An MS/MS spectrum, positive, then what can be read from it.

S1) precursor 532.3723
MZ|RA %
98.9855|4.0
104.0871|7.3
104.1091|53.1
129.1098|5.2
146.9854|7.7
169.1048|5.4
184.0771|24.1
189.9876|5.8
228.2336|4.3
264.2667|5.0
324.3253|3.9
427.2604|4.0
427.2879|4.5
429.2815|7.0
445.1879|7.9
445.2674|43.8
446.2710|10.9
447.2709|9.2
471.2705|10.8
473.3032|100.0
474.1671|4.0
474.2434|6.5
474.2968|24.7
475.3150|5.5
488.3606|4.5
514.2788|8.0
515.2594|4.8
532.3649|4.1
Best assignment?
Ion C26H56NNaO6P+, likely [M+Na]+ of C26H56NO6P; structure open. Class: Glycerophospholipids. Estimated probability 0.81. Elutes at 6.8 min.
Peaks:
104.1091 C5H14NO+
146.9854 C4H4O4P+
228.2336 C14H30NO+
445.2674 C21H43NaO6P+
473.3032 C23H47NaO6P+
474.2968 C22H46NNaO6P+
475.3150 C23H49NaO6P+

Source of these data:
Source given for the study: animalia
MS platform: maXis
Preparation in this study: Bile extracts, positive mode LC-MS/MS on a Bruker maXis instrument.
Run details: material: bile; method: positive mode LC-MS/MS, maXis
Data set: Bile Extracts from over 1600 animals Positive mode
